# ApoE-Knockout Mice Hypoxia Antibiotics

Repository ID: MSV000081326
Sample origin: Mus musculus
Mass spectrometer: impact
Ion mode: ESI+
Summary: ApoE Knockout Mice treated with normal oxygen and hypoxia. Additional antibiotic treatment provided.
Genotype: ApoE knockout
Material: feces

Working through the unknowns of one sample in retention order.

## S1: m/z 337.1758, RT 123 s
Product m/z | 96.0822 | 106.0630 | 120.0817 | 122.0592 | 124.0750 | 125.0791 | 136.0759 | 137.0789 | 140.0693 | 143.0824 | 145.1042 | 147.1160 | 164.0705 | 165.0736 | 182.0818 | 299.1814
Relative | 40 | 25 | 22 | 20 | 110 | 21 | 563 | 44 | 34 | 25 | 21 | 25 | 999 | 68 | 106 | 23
ann | - | - | - | - | C7H10NO+ | - | C8H10NO+ | - | - | - | - | - | C9H10NO2+ | - | C9H12NO3+ | -
Result: Ion formula probably C17H25N2O5+. Confidence 0.54.

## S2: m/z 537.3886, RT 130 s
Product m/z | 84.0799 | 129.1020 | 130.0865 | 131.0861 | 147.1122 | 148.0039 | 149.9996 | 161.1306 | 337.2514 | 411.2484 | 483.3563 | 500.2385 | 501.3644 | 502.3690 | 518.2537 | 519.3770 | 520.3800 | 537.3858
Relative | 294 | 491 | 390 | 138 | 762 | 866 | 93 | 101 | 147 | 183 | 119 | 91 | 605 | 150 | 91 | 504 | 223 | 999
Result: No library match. No confident formula. Neutral losses: H2O to 519.3770, 3 H2O to 483.3563. Small ions: 147.1122 C6H15N2O2+, 130.0865 C6H12NO2+, 129.1020 C6H13N2O+.

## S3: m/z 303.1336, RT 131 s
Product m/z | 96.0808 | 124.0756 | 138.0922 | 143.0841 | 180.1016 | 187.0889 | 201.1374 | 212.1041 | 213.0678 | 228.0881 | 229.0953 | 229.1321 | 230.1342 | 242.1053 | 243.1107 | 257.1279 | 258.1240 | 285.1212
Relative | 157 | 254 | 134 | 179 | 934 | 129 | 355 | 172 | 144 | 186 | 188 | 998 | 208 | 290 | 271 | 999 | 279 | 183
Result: Ion C16H19N2O4+, likely [M+H]+ of C16H18N2O4; structure open.

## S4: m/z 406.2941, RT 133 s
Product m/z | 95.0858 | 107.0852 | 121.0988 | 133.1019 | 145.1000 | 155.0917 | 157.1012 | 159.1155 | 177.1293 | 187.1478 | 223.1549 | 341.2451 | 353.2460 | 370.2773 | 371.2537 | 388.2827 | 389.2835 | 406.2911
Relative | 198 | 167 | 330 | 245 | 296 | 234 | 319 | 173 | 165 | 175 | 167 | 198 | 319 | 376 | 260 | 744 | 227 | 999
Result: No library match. No confident formula. Neutral losses: H2O to 388.2827. Small ions: 157.1012 C12H13+, 107.0852 C8H11+, 95.0858 C7H11+.

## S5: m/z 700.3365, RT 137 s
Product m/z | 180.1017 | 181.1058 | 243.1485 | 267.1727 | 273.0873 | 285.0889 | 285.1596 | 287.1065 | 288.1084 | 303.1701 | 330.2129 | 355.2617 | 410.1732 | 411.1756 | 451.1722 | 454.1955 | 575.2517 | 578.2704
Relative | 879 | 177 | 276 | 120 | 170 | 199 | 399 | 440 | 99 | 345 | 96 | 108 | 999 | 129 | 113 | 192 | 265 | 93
ann | C10H14NO2+ | - | C15H19N2O+ | - | - | - | - | - | - | C17H23N2O3+ | C14H28N5O4+ | C24H35O2+ | C19H28N3O5S+ | - | - | - | C28H39N4O7S+ | -
Result: Ion C35H50N5O8S+, likely [M+H]+ of C35H49N5O8S; structure open. Likely class: Tetrapyrroles and derivatives. Confidence 0.89.
Candidates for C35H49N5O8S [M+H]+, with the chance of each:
- 0.06 CCC1=C(C)C(Cc2[nH]c(Cc3[nH]c(CC4NC(=O)C(C)=C4CC)c(C)c3CCC(=O)O)c(CCC(=O)NCCS(=O)(=O)O)c2C)NC1=O (in silico)
- 0.05 CCC1=C(C)C(Cc2[nH]c(Cc3[nH]c(CC4NC(=O)C(C)=C4CC)c(C)c3CCC(=O)NCCS(=O)(=O)O)c(CCC(=O)O)c2C)NC1=O (in silico)
- 0.89 other

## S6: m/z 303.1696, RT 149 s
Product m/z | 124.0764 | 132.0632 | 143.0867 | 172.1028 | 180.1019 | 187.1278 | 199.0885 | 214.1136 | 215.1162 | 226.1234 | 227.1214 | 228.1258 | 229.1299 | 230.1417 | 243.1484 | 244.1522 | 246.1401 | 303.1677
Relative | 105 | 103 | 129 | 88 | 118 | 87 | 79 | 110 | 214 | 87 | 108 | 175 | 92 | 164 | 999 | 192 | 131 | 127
ann | C7H10NO+ | - | - | - | C10H14NO2+ | - | - | - | - | - | - | C14H16N2O+• | - | C14H18N2O+• | C15H19N2O+ (C2H4O2 lost) | - | - | C17H23N2O3+ precursor
Result: Ion C17H23N2O3+, likely [M+H]+ of C17H22N2O3; structure open. A better scan would help confirm this. Confidence 0.79.
Candidates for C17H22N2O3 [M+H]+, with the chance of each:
- 0.06 trichostatin A, CC(C=CC(=O)NO)=CC(C)C(=O)c1ccc(N(C)C)cc1
- 0.03 CCC1=C(C)C(=O)NC1=Cc1[nH]c(C)c(CCC(=O)O)c1C
- 0.03 CCC1=C(C)C(=O)NC1=Cc1[nH]c(C)c(CC(=O)OC)c1C
- 0.88 other

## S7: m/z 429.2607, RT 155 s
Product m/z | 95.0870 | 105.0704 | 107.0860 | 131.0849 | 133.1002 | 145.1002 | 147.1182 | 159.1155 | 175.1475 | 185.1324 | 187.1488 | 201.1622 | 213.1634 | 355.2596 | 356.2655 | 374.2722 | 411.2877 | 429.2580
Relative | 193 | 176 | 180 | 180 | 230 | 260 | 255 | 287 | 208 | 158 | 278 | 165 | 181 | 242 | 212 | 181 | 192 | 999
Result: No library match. No confident formula. Neutral losses: C2H2O3 to 355.2596. Small ions: 131.0849 C10H11+, 107.0860 C8H11+.

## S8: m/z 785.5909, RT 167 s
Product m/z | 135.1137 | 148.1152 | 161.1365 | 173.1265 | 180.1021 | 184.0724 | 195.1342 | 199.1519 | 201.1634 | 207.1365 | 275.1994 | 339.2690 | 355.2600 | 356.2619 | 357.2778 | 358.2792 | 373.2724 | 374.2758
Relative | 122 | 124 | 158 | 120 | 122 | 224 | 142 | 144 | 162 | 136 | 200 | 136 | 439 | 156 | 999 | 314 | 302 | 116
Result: Ion formula C48H81O8+; adduct and structure open.

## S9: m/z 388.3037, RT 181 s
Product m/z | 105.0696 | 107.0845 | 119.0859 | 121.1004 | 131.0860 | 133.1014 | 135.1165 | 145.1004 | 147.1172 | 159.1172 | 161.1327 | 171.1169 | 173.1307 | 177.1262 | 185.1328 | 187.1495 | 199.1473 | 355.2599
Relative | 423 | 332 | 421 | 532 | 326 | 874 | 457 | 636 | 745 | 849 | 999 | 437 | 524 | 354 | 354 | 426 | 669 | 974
ann | C8H9+ | C8H11+ | C9H11+ | C9H13+ | C10H11+ | C10H13+ | C10H15+ | C11H13+ | C11H15+ | C12H15+ | C12H17+ | C13H15+ | - | C12H17O+ | C14H17+ | - | C15H19+ | -
Result: Ion formula probably C21H42NO5+. This ion alone may not settle the call. Confidence 0.85.

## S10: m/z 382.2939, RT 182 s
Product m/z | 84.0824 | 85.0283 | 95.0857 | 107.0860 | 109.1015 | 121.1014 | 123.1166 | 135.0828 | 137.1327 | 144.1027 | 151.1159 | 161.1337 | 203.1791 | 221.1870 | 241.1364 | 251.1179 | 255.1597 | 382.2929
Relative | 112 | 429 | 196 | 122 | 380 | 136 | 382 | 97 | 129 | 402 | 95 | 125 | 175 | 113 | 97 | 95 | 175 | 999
ann | - | C4H5O2+ | C7H11+ | C8H11+ | C8H13+ | C9H13+ | C9H15+ | - | C10H17+ | C7H14NO2+ | - | - | C15H23+ | - | - | - | C14H23O4+ | C22H40NO4+ precursor
Result: Ion formula probably C22H40NO4+. Confidence 0.81.

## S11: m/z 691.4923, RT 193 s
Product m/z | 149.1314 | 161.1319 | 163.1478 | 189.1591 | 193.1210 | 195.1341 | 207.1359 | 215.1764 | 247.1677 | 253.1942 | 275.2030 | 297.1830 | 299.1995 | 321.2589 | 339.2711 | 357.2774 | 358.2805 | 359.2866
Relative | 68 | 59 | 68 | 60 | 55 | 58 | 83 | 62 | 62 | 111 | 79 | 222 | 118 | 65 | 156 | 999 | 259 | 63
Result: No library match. No confident formula. Small ions: 163.1478 C12H19+, 161.1319 C12H17+.

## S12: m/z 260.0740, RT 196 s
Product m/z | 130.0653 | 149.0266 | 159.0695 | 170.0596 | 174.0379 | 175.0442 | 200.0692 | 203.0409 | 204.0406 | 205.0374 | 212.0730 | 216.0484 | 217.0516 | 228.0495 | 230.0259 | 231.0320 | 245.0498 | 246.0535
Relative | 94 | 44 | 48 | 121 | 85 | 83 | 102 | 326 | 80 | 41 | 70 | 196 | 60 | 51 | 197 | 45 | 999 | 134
ann | C9H8N+ | - | - | C11H8NO+ (C3H6OS lost) | C10H8NS+ (C4H6O2 lost) | - | - | - | - | - | - | C12H10NOS+ (C2H4O lost) | - | - | C12H8NO2S+ (C2H6 lost) | - | C13H11NO2S+• | -
Result: Ion C14H14NO2S+, likely [M+H]+ of C14H13NO2S; structure open. Confidence 0.86.

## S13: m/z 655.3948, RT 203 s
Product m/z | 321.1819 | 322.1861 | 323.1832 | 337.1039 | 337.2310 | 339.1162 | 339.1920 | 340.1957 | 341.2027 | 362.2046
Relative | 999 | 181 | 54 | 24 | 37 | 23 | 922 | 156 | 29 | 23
ann | C20H26NaO2+ | - | C16H28NaO5+ | - | - | - | C20H28NaO3+ | - | - | -
Result: Ion formula probably C40H56NaO6+. Confidence 0.75.

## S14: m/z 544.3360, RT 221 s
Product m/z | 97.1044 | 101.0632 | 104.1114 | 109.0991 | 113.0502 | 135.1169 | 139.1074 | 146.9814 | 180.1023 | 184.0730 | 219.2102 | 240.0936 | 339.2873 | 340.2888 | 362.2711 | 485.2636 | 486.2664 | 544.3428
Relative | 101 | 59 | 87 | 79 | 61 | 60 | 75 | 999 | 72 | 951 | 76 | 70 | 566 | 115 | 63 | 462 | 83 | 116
ann | - | - | - | - | - | C10H15+ | - | C2H5NaO4P+ | C10H14NO2+ | - | C16H27+ | - | C19H40NaO3+ | - | - | C23H43NaO7P+ (C3H9N lost) | - | C26H52NNaO7P+ precursor
Result: Ion formula probably C26H52NNaO7P+. Confidence 0.81.

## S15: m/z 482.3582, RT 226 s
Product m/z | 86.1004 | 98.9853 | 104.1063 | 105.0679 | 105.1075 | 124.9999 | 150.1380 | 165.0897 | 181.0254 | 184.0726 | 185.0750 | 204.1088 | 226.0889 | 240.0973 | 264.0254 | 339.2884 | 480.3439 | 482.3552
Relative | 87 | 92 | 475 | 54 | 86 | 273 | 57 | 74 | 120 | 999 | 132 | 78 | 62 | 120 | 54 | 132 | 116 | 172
ann | - | - | C5H14NO+ | - | - | C2H6O4P+ | - | - | C5H10O5P+ | C5H15NO4P+ | - | - | - | - | - | C21H39O3+ | - | C24H53NO6P+ precursor
Result: Ion formula probably C24H53NO6P+. This ion alone may not settle the call. Confidence 0.68.

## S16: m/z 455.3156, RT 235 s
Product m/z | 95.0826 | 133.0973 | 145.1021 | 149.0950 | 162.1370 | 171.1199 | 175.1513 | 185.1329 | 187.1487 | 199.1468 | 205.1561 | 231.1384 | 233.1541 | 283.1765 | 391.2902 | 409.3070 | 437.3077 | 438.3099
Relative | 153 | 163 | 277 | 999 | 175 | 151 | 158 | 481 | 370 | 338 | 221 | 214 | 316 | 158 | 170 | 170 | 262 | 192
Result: Ion formula C29H43O4+; adduct and structure open. A better scan would help confirm this.

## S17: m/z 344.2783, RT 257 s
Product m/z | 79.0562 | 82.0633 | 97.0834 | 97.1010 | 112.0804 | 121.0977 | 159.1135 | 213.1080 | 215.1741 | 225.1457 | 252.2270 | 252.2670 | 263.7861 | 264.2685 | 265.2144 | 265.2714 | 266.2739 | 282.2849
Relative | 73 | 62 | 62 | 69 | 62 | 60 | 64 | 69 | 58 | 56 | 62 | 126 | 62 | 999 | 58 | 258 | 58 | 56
ann | - | - | - | C7H13+ | - | - | - | - | - | - | - | - | - | C18H34N+ (CH4O4 lost) | - | - | - | -
Result: Ion formula probably C19H38NO4+. Confidence 0.88.

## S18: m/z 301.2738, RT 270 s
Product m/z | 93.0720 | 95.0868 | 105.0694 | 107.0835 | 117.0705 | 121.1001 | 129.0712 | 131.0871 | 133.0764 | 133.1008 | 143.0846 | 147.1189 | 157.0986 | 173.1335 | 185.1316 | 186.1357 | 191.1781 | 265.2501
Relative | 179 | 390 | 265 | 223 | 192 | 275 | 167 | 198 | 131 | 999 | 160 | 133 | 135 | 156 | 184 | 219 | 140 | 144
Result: Ion formula probably C18H37O3+. A better scan would help confirm this.

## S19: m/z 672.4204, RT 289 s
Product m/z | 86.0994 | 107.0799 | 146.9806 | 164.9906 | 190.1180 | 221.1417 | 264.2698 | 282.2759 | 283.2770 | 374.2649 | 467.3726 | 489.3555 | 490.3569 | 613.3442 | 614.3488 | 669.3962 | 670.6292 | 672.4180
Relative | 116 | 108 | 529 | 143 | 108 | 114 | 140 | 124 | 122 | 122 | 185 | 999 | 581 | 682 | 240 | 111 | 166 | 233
ann | - | - | C2H5NaO4P+ | - | - | - | - | - | - | C21H37NNaO3+ | C28H51O5+ | - | - | - | - | - | - | C33H64NNaO9P+ precursor
Result: Probably PC 25:1;O, C33H64NO9P, as [M+Na]+. Confidence 0.76.

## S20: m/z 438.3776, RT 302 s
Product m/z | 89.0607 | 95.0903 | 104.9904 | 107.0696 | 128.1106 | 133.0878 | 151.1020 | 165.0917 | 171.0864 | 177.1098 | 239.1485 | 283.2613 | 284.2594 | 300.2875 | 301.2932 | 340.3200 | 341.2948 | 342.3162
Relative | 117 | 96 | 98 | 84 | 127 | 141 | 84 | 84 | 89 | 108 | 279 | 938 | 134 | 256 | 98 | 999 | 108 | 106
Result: Ion formula probably C23H52NO6+. This spectrum alone may not be enough to confirm it.

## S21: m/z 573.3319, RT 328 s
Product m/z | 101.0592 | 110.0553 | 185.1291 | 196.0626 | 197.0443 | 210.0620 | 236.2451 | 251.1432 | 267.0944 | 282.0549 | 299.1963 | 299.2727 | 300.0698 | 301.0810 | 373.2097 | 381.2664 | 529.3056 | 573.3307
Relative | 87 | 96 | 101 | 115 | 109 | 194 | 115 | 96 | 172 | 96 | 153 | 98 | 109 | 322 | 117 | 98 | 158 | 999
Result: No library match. No confident formula. Small ions: 101.0592 C5H9O2+.

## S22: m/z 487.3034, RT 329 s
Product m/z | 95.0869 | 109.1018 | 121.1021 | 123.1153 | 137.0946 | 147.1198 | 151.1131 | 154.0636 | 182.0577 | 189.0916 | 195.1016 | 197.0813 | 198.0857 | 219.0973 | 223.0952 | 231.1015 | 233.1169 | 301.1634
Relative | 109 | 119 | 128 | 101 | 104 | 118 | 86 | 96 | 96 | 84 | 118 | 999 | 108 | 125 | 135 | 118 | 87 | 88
ann | - | C8H13+ | - | - | - | - | - | - | - | C12H13O2+ | C11H15O3+ | C10H13O4+ | - | - | - | C14H15O3+ | C14H17O3+ | C15H25O6+
Result: Ion formula C29H43O6+; adduct and structure open. A better scan would help confirm this. Confidence 0.92.

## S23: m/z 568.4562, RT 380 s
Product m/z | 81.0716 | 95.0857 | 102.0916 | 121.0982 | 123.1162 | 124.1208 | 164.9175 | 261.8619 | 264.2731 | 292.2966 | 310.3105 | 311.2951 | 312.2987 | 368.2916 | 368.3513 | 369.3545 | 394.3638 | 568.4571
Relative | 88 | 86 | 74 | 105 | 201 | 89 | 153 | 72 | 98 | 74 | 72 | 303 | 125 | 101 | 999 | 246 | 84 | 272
ann | - | C7H11+ | C5H12NO+ | - | C9H15+ | - | - | - | - | - | C20H40NO+ | C20H39O2+ | - | - | C23H46NO2+ | - | - | C33H62NO6+ precursor
Result: Ion formula probably C33H62NO6+. Confidence 0.66.

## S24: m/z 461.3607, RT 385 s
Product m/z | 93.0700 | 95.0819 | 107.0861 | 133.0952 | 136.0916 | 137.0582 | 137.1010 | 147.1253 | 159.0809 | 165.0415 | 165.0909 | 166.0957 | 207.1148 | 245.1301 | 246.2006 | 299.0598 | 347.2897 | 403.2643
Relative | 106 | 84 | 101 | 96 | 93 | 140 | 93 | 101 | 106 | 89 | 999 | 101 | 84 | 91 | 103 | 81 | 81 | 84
ann | C7H9+ | - | C8H11+ | - | - | - | - | - | C11H11O+ | - | C10H13O2+ | - | - | - | - | - | - | -
Result: Ion C29H49O4+, likely [M+H]+ of C29H48O4; structure open. Confidence 0.75.
Candidates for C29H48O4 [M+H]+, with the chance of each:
- 0.44 13'-carboxy-alpha-tocopherol, Cc1c(C)c2c(c(C)c1O)CCC(C)(CCCC(C)CCCC(C)CCCC(C)C(=O)O)O2
- 0.56 other

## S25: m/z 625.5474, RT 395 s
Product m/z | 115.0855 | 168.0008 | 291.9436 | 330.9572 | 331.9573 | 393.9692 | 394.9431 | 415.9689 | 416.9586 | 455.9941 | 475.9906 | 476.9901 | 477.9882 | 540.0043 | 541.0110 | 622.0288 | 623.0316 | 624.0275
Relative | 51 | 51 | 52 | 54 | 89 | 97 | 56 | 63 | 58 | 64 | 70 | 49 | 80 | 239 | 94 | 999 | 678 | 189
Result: Ion formula C37H73N2O5+; adduct and structure open. Much of the strong signal is not assigned to this ion.
